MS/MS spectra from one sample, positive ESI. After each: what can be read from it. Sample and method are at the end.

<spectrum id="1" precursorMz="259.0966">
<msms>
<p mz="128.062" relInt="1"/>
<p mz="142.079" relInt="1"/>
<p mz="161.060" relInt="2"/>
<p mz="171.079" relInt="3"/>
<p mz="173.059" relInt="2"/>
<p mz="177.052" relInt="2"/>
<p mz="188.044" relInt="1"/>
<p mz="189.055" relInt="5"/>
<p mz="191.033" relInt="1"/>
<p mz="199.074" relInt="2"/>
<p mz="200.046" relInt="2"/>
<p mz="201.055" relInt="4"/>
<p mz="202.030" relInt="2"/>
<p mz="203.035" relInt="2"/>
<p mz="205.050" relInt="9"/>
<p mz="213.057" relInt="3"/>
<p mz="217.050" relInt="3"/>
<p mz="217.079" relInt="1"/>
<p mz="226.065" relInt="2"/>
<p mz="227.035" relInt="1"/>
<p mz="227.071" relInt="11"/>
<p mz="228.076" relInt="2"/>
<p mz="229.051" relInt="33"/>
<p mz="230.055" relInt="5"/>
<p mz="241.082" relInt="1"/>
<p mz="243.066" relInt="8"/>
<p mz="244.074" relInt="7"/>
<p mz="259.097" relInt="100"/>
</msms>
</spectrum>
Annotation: Likely formula C15H14O4 ([M+H]+, ion C15H15O4+). RT = 667 s

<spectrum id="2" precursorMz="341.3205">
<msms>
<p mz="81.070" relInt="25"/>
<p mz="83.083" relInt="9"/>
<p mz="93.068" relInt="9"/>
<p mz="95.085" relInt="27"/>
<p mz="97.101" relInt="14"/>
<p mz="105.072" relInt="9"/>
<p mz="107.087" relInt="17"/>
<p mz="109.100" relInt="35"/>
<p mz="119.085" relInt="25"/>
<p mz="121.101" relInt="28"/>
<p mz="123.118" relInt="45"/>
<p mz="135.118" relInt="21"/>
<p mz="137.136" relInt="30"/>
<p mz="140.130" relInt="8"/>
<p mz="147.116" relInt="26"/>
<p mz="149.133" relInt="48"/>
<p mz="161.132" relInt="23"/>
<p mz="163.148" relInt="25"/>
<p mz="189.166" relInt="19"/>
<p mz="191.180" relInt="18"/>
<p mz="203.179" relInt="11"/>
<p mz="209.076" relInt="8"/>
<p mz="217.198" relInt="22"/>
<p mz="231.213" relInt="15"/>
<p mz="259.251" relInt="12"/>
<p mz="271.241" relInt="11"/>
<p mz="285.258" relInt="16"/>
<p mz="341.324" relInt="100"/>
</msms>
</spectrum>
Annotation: Mass differences fit C4H8 to 285.258. Fragments with one fitting formula: 163.148 C12H19+, 161.132 C12H17+, 149.133 C11H17+, 147.116 C11H15+, 121.101 C9H13+, 119.085 C9H11+, 97.101 C7H13+, 95.085 C7H11+, 81.070 C6H9+. No formula scored well. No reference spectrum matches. RT = 669 s

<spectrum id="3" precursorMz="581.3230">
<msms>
<p mz="265.083" relInt="14" annotation="C15H14NaO3+"/>
<p mz="266.086" relInt="3"/>
<p mz="267.085" relInt="1"/>
<p mz="339.235" relInt="1"/>
<p mz="350.141" relInt="1"/>
<p mz="543.340" relInt="1"/>
<p mz="579.312" relInt="1"/>
<p mz="581.323" relInt="100" annotation="C36H46NaO5+ (precursor)"/>
</msms>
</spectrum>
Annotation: Ion formula probably C36H46NaO5+. RT = 671 s

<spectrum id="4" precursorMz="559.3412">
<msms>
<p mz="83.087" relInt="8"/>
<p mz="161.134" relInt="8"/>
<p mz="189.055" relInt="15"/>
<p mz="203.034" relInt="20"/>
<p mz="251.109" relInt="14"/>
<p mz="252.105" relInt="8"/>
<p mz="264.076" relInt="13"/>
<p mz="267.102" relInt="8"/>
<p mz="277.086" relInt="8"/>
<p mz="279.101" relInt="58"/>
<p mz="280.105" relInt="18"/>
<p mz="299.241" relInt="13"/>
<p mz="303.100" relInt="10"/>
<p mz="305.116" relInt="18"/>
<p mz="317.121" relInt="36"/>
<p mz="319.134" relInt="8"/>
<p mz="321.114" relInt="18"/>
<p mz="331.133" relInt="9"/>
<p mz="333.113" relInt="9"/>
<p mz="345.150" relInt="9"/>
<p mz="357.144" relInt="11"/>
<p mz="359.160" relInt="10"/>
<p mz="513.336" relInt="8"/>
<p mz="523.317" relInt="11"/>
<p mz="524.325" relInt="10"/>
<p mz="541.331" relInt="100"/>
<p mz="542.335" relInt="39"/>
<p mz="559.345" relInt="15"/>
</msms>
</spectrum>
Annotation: Mass differences fit H2O to 541.331. No formula scored well. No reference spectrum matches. RT = 671 s

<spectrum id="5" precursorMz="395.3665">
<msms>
<p mz="81.070" relInt="7" annotation="C6H9+"/>
<p mz="85.102" relInt="3" annotation="C6H13+"/>
<p mz="95.085" relInt="5" annotation="C7H11+"/>
<p mz="97.103" relInt="4"/>
<p mz="99.116" relInt="3" annotation="C7H15+"/>
<p mz="107.085" relInt="3" annotation="C8H11+"/>
<p mz="109.100" relInt="6" annotation="C8H13+"/>
<p mz="111.117" relInt="3" annotation="C8H15+"/>
<p mz="119.084" relInt="4"/>
<p mz="121.100" relInt="3" annotation="C9H13+"/>
<p mz="123.115" relInt="5"/>
<p mz="125.130" relInt="4"/>
<p mz="131.086" relInt="4" annotation="C10H11+"/>
<p mz="133.100" relInt="9" annotation="C10H13+"/>
<p mz="135.114" relInt="4"/>
<p mz="145.100" relInt="24" annotation="C11H13+"/>
<p mz="147.115" relInt="5"/>
<p mz="157.098" relInt="3"/>
<p mz="159.116" relInt="14" annotation="C12H15+"/>
<p mz="173.131" relInt="5"/>
<p mz="187.147" relInt="5"/>
<p mz="199.146" relInt="3"/>
<p mz="213.164" relInt="3" annotation="C16H21+"/>
<p mz="227.180" relInt="4" annotation="C17H23+"/>
<p mz="241.197" relInt="5"/>
<p mz="255.210" relInt="5" annotation="C19H27+"/>
<p mz="297.258" relInt="5" annotation="C22H33+"/>
<p mz="395.368" relInt="100" annotation="C29H47+ (precursor)"/>
</msms>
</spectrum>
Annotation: Ion formula probably C29H47+. Class: Steroids and steroid derivatives. RT = 671 s.
Possible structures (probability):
- Ikshusterol, CCC(CCC(C)C1CCC2C3C(O)C=C4CC(O)CCC4(C)C3CCC12C)C(C)C as [M+H-2H2O]+, p=0.19
- Stigmast-4-ene-3,6-diol, CCC(CCC(C)C1CCC2C3CC(O)C4=CC(O)CCC4(C)C3CCC12C)C(C)C as [M+H-2H2O]+, p=0.04
- CCC(CCC(C)C1CCC2C3C=CC4=CC=CCC4(C)C3CCC12C)C(C)C as [M+H]+, p=0.04
- other, p=0.73

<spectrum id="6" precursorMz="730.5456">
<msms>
<p mz="81.069" relInt="8" annotation="C6H9+"/>
<p mz="97.104" relInt="6"/>
<p mz="135.114" relInt="8"/>
<p mz="161.129" relInt="6"/>
<p mz="199.150" relInt="5"/>
<p mz="217.047" relInt="5"/>
<p mz="229.088" relInt="5"/>
<p mz="244.226" relInt="11" annotation="C14H30NO2+"/>
<p mz="250.158" relInt="25" annotation="C18H20N+"/>
<p mz="251.162" relInt="7"/>
<p mz="259.092" relInt="6"/>
<p mz="292.300" relInt="26" annotation="C20H38N+"/>
<p mz="293.297" relInt="5"/>
<p mz="310.311" relInt="33" annotation="C20H40NO+"/>
<p mz="311.312" relInt="8"/>
<p mz="329.152" relInt="6" annotation="C23H21O2+"/>
<p mz="334.123" relInt="6"/>
<p mz="388.163" relInt="5"/>
<p mz="536.503" relInt="73" annotation="C34H66NO3+"/>
<p mz="537.506" relInt="24"/>
<p mz="538.510" relInt="8"/>
<p mz="554.517" relInt="100"/>
<p mz="555.516" relInt="36"/>
<p mz="556.519" relInt="9"/>
<p mz="570.509" relInt="6" annotation="C34H68NO5+"/>
<p mz="712.524" relInt="5"/>
<p mz="713.529" relInt="5"/>
<p mz="730.540" relInt="7" annotation="C40H76NO10+ (precursor)"/>
</msms>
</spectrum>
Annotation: Composition C40H76NO10+; not identified further. RT = 671 s

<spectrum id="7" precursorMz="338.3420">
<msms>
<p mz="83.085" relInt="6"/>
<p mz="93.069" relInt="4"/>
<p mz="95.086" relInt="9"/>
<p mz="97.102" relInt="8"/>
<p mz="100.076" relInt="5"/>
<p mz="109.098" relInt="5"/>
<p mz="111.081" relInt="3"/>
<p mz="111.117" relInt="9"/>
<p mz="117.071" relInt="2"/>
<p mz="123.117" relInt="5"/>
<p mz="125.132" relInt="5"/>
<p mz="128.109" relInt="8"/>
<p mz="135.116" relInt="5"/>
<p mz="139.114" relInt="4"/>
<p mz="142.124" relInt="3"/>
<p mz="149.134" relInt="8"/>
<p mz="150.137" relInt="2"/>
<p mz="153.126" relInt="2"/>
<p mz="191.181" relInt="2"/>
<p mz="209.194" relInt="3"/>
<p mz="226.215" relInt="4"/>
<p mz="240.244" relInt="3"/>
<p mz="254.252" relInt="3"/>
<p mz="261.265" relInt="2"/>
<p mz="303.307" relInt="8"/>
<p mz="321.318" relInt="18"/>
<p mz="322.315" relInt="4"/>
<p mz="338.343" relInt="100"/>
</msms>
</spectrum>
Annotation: Composition C22H44NO+; not identified further. RT = 673 s

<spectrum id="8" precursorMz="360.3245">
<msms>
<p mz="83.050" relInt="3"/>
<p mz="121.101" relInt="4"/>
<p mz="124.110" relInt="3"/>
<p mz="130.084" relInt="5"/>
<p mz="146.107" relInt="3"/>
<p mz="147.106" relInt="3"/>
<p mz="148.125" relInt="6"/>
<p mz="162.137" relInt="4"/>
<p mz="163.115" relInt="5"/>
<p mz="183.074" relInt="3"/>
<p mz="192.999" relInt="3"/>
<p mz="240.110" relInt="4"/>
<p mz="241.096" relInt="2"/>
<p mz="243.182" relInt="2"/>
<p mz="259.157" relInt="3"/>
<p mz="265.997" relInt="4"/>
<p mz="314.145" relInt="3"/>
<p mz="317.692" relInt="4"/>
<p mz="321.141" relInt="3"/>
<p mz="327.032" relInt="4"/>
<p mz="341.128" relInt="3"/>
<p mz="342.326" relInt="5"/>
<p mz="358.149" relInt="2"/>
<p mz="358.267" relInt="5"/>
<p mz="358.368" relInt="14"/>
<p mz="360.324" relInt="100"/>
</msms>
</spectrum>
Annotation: Composition C22H43NNaO+; not identified further. This ion alone may not settle the call. RT = 677 s

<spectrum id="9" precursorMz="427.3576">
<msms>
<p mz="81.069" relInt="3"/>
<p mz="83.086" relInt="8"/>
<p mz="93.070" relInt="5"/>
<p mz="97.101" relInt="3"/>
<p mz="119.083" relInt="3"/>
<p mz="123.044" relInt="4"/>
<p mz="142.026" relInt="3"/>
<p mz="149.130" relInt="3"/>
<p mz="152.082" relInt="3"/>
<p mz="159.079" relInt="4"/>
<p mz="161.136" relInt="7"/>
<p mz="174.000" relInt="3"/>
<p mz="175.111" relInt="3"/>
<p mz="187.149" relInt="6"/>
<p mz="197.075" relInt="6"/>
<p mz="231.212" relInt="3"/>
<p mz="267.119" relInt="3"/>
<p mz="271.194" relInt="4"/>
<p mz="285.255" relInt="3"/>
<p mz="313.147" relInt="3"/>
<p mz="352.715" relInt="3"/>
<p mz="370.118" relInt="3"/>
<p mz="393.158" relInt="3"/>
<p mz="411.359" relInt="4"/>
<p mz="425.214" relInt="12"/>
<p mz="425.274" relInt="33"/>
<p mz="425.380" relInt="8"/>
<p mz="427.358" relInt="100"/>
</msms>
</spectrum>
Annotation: Composition C29H47O2+; not identified further. This scan alone may not settle the call. RT = 677 s

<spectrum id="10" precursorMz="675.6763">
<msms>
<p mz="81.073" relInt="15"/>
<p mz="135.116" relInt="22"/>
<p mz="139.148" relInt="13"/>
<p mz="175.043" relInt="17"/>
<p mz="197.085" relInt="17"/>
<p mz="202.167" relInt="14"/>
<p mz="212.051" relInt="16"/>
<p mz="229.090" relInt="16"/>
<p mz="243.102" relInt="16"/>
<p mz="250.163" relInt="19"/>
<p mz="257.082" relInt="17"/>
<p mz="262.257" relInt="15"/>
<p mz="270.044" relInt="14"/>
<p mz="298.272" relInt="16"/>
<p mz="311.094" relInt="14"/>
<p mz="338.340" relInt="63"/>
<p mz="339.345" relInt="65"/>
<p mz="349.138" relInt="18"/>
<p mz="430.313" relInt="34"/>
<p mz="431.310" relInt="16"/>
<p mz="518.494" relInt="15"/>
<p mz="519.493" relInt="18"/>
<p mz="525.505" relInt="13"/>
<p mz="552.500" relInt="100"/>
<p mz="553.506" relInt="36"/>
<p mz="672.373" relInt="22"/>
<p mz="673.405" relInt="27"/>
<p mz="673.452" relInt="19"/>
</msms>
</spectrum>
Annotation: Ion formula probably C44H87N2O2+. This scan alone may not settle the call. Some main peaks are unassigned, so the spectrum may be mixed. RT = 678 s

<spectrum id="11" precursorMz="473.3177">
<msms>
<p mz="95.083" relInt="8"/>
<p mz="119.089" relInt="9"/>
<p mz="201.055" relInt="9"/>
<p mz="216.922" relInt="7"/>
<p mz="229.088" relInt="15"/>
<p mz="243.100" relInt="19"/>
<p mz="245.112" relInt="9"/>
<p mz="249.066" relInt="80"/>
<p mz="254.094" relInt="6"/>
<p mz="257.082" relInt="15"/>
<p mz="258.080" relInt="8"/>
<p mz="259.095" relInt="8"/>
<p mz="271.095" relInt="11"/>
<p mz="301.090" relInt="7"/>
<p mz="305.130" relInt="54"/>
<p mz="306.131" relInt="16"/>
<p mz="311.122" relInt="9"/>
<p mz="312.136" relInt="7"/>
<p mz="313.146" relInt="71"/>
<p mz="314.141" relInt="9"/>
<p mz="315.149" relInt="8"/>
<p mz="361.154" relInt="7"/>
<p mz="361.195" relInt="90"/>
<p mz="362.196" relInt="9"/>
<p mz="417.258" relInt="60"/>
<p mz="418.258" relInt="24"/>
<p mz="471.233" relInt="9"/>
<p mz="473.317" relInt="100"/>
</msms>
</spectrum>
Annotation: Composition C29H46O3P+; not identified further. This scan alone may not settle the call. RT = 680 s

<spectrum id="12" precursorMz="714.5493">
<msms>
<p mz="81.069" relInt="6" annotation="C6H9+"/>
<p mz="94.064" relInt="5"/>
<p mz="95.085" relInt="6" annotation="C7H11+"/>
<p mz="121.028" relInt="5" annotation="C7H5O2+"/>
<p mz="147.115" relInt="5"/>
<p mz="245.222" relInt="6"/>
<p mz="250.256" relInt="8"/>
<p mz="251.253" relInt="6"/>
<p mz="256.261" relInt="6"/>
<p mz="262.253" relInt="100" annotation="C18H32N+"/>
<p mz="263.254" relInt="24"/>
<p mz="280.264" relInt="17" annotation="C18H34NO+"/>
<p mz="298.273" relInt="8" annotation="C18H36NO2+"/>
<p mz="313.147" relInt="8"/>
<p mz="505.474" relInt="6"/>
<p mz="516.477" relInt="17" annotation="C34H62NO2+"/>
<p mz="517.482" relInt="20" annotation="C31H65O5+"/>
<p mz="518.495" relInt="10"/>
<p mz="534.490" relInt="72" annotation="C34H64NO3+"/>
<p mz="535.490" relInt="39"/>
<p mz="536.505" relInt="15" annotation="C34H66NO3+"/>
<p mz="537.507" relInt="5"/>
<p mz="554.513" relInt="42" annotation="C34H68NO4+"/>
<p mz="555.519" relInt="12"/>
<p mz="645.241" relInt="5"/>
<p mz="696.538" relInt="68" annotation="C40H74NO8+"/>
<p mz="697.544" relInt="31"/>
<p mz="698.545" relInt="10"/>
</msms>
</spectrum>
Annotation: Tentatively the lipid HexCer 34:2;O3 (C40H75NO9, [M+H]+). RT = 683 s

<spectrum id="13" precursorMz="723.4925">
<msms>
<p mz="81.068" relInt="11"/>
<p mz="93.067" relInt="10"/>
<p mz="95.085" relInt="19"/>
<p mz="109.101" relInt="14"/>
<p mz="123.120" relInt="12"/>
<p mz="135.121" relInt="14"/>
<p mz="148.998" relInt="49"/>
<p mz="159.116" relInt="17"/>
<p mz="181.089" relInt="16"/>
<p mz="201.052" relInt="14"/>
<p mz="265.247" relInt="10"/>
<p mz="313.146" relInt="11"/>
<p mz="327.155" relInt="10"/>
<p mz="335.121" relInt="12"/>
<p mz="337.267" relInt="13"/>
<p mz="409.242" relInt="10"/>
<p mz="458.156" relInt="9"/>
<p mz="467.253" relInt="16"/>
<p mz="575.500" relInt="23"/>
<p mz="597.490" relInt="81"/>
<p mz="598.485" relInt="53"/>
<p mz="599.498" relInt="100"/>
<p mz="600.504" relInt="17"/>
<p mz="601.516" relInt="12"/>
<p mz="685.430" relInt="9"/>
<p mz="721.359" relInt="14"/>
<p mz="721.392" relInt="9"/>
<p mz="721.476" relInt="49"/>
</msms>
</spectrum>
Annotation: Ion formula probably C39H73NaO8P+. This scan alone may not settle the call. RT = 683 s

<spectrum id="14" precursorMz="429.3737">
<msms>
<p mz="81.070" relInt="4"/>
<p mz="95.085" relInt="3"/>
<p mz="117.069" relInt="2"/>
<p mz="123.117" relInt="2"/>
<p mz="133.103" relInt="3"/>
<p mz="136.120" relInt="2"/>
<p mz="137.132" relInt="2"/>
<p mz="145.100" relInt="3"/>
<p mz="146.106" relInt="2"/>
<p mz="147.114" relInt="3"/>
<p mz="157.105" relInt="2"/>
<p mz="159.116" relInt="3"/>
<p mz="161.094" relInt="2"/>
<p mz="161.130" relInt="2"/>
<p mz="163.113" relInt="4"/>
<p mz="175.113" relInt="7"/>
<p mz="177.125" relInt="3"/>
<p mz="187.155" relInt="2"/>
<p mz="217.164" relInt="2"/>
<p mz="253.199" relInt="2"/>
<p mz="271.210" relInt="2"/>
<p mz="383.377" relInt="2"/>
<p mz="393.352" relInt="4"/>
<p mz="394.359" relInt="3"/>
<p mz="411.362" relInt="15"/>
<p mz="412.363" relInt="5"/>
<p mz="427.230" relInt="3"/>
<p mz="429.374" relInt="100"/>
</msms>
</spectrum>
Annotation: Composition C29H49O2+; not identified further. RT = 686 s

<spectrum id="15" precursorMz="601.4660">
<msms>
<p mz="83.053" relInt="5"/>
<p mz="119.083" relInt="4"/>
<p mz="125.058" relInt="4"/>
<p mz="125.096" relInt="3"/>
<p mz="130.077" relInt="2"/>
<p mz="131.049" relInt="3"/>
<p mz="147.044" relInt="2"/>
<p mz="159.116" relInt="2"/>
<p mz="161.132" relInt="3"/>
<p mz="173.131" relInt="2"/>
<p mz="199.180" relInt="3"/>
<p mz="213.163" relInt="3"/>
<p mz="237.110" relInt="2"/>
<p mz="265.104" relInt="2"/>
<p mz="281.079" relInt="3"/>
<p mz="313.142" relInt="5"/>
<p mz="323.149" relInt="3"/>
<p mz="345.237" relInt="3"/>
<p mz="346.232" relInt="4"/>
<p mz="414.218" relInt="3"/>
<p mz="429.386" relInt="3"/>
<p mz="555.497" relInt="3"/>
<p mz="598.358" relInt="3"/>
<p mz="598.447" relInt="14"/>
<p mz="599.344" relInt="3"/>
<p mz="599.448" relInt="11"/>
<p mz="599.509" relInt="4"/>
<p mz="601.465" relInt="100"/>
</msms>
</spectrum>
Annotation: Fragments with one fitting formula: 159.116 C12H15+. No formula scored well. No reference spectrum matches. RT = 686 s

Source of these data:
Organism or sample type: Citrus sinensis
Acquired on: maXis 4G
Preparation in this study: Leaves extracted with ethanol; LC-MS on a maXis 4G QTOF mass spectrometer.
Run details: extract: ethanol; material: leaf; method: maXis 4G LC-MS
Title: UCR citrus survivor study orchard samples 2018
